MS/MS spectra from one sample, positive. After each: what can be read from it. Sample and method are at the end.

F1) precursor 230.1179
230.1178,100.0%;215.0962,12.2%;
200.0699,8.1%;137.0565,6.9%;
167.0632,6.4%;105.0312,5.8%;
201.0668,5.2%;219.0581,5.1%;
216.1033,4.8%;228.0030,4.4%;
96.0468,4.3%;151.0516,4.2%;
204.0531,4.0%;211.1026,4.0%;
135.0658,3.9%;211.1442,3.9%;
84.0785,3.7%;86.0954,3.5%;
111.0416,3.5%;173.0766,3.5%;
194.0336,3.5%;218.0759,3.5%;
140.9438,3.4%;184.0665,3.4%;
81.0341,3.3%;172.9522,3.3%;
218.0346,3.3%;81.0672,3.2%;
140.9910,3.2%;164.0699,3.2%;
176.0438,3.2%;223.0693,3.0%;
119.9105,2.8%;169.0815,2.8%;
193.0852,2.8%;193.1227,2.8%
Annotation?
Tentative composition C14H16NO2+. This scan alone may not settle the call. RT = 43 s

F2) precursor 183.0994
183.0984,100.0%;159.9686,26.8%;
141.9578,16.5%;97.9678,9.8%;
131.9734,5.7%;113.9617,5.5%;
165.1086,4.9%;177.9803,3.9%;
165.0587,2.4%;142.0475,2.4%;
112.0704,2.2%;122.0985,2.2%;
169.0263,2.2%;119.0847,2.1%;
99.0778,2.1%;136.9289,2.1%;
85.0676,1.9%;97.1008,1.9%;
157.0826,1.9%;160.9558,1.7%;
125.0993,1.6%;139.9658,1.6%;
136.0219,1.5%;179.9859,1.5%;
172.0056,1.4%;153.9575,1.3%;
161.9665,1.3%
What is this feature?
Likely inorganic or metal-containing ion. RT = 49 s

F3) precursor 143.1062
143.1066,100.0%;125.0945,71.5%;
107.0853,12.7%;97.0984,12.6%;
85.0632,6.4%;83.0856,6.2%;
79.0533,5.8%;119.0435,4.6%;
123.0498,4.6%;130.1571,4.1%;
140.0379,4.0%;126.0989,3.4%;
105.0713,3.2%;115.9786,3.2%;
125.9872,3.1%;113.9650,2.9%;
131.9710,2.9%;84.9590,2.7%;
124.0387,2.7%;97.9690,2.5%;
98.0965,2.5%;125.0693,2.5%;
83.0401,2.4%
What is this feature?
The ion is C8H15O2+. This scan alone may not settle the call. RT = 50 s

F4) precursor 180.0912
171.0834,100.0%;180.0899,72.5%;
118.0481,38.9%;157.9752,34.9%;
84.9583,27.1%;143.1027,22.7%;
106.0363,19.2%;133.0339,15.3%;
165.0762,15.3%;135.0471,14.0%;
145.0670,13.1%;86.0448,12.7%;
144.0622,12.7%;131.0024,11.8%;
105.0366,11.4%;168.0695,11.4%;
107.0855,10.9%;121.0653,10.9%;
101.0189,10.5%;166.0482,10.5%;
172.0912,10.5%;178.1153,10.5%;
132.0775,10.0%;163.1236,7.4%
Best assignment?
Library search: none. No formula scored well. Low-mass fragments fit 121.0653 C8H9O+, 107.0855 C8H11+. RT = 54 s

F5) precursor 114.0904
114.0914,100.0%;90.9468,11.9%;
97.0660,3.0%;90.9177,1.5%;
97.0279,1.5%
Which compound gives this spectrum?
Likely inorganic or metal-containing ion. This scan alone may not settle the call. RT = 55 s

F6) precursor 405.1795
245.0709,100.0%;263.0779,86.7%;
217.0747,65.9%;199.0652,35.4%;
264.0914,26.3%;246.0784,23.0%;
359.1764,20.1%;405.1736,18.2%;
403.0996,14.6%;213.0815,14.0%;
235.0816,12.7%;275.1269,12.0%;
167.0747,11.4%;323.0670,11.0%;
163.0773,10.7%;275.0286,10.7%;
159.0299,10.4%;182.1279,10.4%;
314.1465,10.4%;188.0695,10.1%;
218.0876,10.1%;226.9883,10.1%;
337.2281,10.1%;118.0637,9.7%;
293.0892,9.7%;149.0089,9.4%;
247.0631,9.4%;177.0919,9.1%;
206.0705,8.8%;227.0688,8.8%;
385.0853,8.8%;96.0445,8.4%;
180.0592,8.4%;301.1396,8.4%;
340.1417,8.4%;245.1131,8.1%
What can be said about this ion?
Tentative composition C24H25N2O4+. This scan alone may not settle the call. RT = 57 s

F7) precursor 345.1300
183.0990,100.0% = C8H16NaO3+;163.0749,57.7% = C10H11O2+;
164.0782,16.3%;345.1296,13.2% = C17H22NaO6+ (precursor);
184.1021,11.8%;105.0303,9.4% = C5H6NaO+;
150.0562,5.1%;259.1211,4.6%;
106.0379,4.5%;180.0856,4.4%;
143.1111,4.4%;185.1021,4.4%;
233.0699,4.1%;114.0600,3.9%;
286.1532,3.7%;259.1559,3.5%;
174.0794,3.5%;212.0748,3.5%;
227.1754,3.5%;321.9267,3.4%;
237.0625,3.3%;115.0757,3.0%;
233.0935,3.0%;273.1414,3.0%;
217.0758,2.8%;149.0697,2.6%;
93.0665,2.5%;270.9944,2.5%;
302.1210,2.5%;228.9799,2.4%;
259.0831,2.4%;273.0730,2.4%;
302.1418,2.4%;81.0343,2.3%;
297.0425,2.3%;155.0143,2.2%
Identity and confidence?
Tentative composition C17H22NaO6+. RT = 60 s

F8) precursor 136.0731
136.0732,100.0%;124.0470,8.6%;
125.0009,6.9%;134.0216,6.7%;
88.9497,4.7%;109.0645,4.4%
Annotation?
Tentative composition C6H11NNaO+. This scan alone may not settle the call. RT = 61 s

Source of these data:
Source: Homo sapiens
Acquired on: maXis
Study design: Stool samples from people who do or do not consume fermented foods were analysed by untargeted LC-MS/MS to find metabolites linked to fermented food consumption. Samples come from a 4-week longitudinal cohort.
This injection: material: feces
Project: Danone fermentation study
